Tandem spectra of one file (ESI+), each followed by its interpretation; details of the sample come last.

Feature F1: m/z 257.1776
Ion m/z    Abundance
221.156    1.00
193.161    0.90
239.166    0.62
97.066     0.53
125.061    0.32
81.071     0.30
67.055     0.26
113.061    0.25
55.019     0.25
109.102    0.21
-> Precursor loses H2O to 239.166, 2 H2O to 221.156, CH2O2 + H2O to 193.161. Low-mass fragments fit 109.102 C8H13+, 97.066 C6H9O+, 81.071 C6H9+, 67.055 C5H7+, 55.019 C3H3O+. tR 308 s.

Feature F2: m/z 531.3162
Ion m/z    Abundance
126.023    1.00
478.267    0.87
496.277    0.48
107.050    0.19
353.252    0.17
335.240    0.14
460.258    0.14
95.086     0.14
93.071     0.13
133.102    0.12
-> Precursor loses H2O + NH3 to 496.277. Low-mass fragments fit 107.050 C7H7O+, 95.086 C7H11+, 93.071 C7H9+. tR 308 s.

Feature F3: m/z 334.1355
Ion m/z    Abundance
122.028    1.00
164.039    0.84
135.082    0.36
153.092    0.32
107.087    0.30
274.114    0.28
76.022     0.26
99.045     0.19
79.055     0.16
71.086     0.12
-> Ranked ion formulas (unconfirmed): C13H25N3O3PS+ 0.10. Precursor loses C2H4O2 to 274.114. Low-mass fragments fit 99.045 C5H7O2+, 79.055 C6H7+, 71.086 C5H11+. tR 308 s.

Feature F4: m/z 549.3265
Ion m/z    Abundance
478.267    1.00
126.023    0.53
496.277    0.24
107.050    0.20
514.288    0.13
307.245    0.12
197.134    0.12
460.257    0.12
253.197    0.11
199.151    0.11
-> Precursor loses H2O + NH3 to 514.288. Low-mass fragments fit 107.050 C7H7O+. tR 309 s.

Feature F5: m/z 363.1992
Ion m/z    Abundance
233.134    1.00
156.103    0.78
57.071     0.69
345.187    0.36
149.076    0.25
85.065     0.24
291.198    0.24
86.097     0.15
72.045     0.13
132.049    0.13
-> Precursor loses H2O to 345.187. Low-mass fragments fit 86.097 C5H12N+, 85.065 C5H9O+, 72.045 C3H6NO+, 57.071 C4H9+. Commonly read as 86.097 (leucine or isoleucine immonium), though other structures fit. tR 309 s.

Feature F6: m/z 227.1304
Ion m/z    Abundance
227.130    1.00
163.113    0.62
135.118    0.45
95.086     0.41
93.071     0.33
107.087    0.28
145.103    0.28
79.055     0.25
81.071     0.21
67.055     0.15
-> Tentative composition C13H15N4+. Possibly formed in the source. tR 310 s.

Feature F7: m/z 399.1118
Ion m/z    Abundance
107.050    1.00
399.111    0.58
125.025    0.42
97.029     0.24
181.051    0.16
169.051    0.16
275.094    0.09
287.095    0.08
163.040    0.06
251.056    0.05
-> Likely metal adduct ion. Estimated probability 0.50. tR 312 s.

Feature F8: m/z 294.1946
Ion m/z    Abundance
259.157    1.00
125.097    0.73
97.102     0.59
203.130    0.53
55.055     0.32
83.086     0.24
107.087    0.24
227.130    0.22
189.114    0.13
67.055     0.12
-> Precursor loses H2O + NH3 to 259.157, C3H9NO2 to 203.130. Low-mass fragments fit 107.087 C8H11+, 97.102 C7H13+, 83.086 C6H11+, 67.055 C5H7+, 55.055 C4H7+. tR 313 s.

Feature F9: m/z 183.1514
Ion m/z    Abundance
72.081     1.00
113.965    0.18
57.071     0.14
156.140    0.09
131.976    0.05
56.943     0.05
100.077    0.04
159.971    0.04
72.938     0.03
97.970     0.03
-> Low-mass fragments fit 72.081 C4H10N+, 57.071 C4H9+. tR 314 s.

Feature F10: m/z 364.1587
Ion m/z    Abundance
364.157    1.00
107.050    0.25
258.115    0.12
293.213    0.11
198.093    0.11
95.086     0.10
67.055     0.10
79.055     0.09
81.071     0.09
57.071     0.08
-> Low-mass fragments fit 95.086 C7H11+, 81.071 C6H9+, 79.055 C6H7+, 67.055 C5H7+, 57.071 C4H9+. tR 315 s.

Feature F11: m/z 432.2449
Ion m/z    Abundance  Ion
432.245    1.00       C21H38NO6S+ precursor
293.213    0.80       C15H33O3S+
414.235    0.55
69.071     0.51       C5H9+
81.071     0.42       C6H9+
93.071     0.38       C7H9+
67.055     0.38       C5H7+
139.113    0.35
151.077    0.33
55.055     0.32       C4H7+
-> Tentative composition C21H38NO6S+. A better scan would help confirm this. Estimated probability 0.52. tR 318 s.

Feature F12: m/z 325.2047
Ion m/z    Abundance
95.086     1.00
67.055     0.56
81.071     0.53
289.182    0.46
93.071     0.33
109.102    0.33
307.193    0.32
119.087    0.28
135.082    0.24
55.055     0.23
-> Ranked ion formulas (unconfirmed): C15H33O5S+ 0.29. Precursor loses H2O to 307.193, 2 H2O to 289.182. Low-mass fragments fit 119.087 C9H11+, 109.102 C8H13+, 95.086 C7H11+, 93.071 C7H9+, 81.071 C6H9+, 67.055 C5H7+, 55.055 C4H7+. tR 319 s.

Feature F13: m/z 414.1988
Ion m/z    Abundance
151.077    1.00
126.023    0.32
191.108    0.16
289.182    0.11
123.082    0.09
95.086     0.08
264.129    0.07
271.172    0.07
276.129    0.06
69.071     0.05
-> Low-mass fragments fit 95.086 C7H11+, 69.071 C5H9+. tR 319 s.

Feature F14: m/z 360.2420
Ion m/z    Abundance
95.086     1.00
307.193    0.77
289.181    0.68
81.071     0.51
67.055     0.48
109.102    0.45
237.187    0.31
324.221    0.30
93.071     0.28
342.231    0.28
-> Precursor loses H2O to 342.231, 2 H2O to 324.221. Low-mass fragments fit 95.086 C7H11+, 93.071 C7H9+, 81.071 C6H9+, 67.055 C5H7+. tR 320 s.

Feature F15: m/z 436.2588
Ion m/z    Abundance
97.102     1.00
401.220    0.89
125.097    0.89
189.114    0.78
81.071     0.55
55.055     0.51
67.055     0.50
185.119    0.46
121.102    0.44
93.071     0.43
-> Precursor loses H2O + NH3 to 401.220. Low-mass fragments fit 121.102 C9H13+, 97.102 C7H13+, 93.071 C7H9+, 81.071 C6H9+, 67.055 C5H7+, 55.055 C4H7+. tR 321 s.

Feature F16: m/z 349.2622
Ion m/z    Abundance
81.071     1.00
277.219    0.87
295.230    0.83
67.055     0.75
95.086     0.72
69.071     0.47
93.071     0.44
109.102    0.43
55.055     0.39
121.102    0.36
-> Precursor loses 3 H2O to 295.230. Low-mass fragments fit 121.102 C9H13+, 95.086 C7H11+, 93.071 C7H9+, 81.071 C6H9+, 69.071 C5H9+, 67.055 C5H7+, 55.055 C4H7+. tR 321 s.

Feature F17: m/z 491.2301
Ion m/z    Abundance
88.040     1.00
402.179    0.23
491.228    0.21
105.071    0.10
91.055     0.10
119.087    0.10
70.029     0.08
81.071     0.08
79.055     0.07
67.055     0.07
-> Low-mass fragments fit 91.055 C7H7+, 88.040 C3H6NO2+, 81.071 C6H9+, 79.055 C6H7+, 70.029 C3H4NO+, 67.055 C5H7+. tR 323 s.

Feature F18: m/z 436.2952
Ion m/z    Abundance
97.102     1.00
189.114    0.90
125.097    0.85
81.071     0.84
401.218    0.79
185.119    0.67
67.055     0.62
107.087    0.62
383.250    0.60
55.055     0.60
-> Low-mass fragments fit 107.087 C8H11+, 97.102 C7H13+, 81.071 C6H9+, 67.055 C5H7+, 55.055 C4H7+. tR 323 s.

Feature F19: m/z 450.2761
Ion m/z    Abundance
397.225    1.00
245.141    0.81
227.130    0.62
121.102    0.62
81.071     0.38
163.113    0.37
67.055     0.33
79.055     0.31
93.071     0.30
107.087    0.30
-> Low-mass fragments fit 107.087 C8H11+, 93.071 C7H9+, 81.071 C6H9+, 79.055 C6H7+, 67.055 C5H7+. tR 325 s.

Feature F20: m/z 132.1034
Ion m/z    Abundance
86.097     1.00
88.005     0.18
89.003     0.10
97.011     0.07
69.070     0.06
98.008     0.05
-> Precursor loses CH2O2 to 86.097. Low-mass fragments fit 86.097 C5H12N+, 69.070 C5H9+. Commonly read as 86.097 (leucine or isoleucine immonium), though other structures fit. tR 328 s.

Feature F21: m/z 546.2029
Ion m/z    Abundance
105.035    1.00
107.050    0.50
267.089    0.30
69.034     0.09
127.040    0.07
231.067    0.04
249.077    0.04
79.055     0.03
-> Low-mass fragments fit 107.050 C7H7O+, 69.034 C4H5O+. tR 329 s.

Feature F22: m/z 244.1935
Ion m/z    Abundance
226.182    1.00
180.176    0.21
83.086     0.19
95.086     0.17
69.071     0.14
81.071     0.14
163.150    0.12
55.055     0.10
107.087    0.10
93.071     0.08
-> Precursor loses H2O to 226.182, CH2O2 + H2O to 180.176. Low-mass fragments fit 95.086 C7H11+, 83.086 C6H11+, 81.071 C6H9+, 55.055 C4H7+. tR 330 s.

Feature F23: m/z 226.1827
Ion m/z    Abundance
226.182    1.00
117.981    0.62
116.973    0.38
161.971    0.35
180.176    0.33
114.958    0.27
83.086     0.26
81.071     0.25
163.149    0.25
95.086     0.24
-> Precursor loses CH2O2 to 180.176. Low-mass fragments fit 95.086 C7H11+, 83.086 C6H11+, 81.071 C6H9+. tR 330 s.

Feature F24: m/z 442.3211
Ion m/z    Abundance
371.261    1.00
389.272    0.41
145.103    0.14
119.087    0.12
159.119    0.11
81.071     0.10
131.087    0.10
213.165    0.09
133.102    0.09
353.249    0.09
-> Low-mass fragments fit 119.087 C9H11+, 81.071 C6H9+. tR 331 s.

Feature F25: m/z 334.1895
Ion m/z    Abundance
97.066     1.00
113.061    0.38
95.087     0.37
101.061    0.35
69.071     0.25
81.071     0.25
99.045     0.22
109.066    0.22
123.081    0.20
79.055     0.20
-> Low-mass fragments fit 123.081 C8H11O+, 99.045 C5H7O2+, 97.066 C6H9O+, 95.087 C7H11+, 81.071 C6H9+, 79.055 C6H7+, 69.071 C5H9+. tR 332 s.

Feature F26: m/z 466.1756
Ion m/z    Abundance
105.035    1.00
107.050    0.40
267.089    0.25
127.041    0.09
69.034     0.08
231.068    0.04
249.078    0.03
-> Low-mass fragments fit 107.050 C7H7O+, 69.034 C4H5O+. tR 335 s.

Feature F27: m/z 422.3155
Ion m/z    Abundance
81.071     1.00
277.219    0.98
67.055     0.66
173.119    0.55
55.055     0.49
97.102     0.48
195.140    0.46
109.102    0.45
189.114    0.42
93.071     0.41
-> Low-mass fragments fit 97.102 C7H13+, 93.071 C7H9+, 81.071 C6H9+, 67.055 C5H7+, 55.055 C4H7+. tR 335 s.

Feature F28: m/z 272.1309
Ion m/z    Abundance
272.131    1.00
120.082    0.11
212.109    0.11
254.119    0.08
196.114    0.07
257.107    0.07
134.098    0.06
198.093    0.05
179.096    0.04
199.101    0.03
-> Precursor loses H2O to 254.119, C2H4O2 to 212.109. Low-mass fragments fit 134.098 C9H12N+. tR 336 s.

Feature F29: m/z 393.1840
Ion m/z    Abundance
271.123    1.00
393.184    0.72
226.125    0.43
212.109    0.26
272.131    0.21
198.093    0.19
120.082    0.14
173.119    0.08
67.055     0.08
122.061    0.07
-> Low-mass fragments fit 67.055 C5H7+. tR 337 s.

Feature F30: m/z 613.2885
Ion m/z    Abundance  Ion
462.271    1.00
126.023    0.70
480.283    0.49
337.255    0.35
498.294    0.34       C23H48NO6S2+
209.135    0.22       C13H21S+
319.245    0.20       C21H35S+
516.303    0.20       C25H44N2O9+•
227.146    0.17       C13H23OS+
157.103    0.13
-> [M+NH4]+ of C26H45NO10S2; a weak lead is 3-Sulfocholyltaurine, CC(CCC(=O)NCCS(=O)(=O)O)C1CCC2C3C(O)CC4CC(OS(=O)(=O)O)CCC4(C)C3CC(O)C12C or something close to it. Estimated probability 0.52. tR 339 s.
Structure candidates for C26H45NO10S2 [M+NH4]+, most likely first: 3-Sulfocholyltaurine, CC(CCC(=O)NCCS(=O)(=O)O)C1CCC2C3C(O)CC4CC(OS(=O)(=O)O)CCC4(C)C3CC(O)C12C: 26% | CC(CCC(=O)NCCS(=O)(=O)O)C1CCC2C3C(OS(=O)(=O)O)CC4CC(O)CCC4(C)C3CC(O)C12C: 16% | something else: 58%

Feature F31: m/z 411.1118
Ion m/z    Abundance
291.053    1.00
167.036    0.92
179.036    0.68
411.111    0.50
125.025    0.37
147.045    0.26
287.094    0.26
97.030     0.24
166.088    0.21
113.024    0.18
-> Low-mass fragments fit 113.024 C5H5O3+. tR 339 s.

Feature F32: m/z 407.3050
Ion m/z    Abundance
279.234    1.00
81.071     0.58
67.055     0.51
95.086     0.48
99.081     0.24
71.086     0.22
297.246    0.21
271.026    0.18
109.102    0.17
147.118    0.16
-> Low-mass fragments fit 109.102 C8H13+, 99.081 C6H11O+, 95.086 C7H11+, 81.071 C6H9+, 71.086 C5H11+, 67.055 C5H7+. tR 339 s.

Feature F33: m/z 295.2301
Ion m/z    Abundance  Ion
277.218    1.00
67.055     0.62       C5H7+
81.071     0.56       C6H9+
55.055     0.56       C4H7+
71.086     0.50       C5H11+
79.055     0.48       C6H7+
93.071     0.46       C7H9+
95.087     0.44
99.081     0.43       C6H11O+
69.071     0.37       C5H9+
-> Tentative composition C18H31O3+. Estimated probability 0.80. tR 341 s.

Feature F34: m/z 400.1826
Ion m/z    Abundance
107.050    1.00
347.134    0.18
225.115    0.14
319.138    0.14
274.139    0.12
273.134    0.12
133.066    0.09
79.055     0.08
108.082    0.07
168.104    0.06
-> Low-mass fragments fit 107.050 C7H7O+, 79.055 C6H7+. tR 341 s.

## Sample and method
Source: Mus musculus
MS platform: Q Exactive
Data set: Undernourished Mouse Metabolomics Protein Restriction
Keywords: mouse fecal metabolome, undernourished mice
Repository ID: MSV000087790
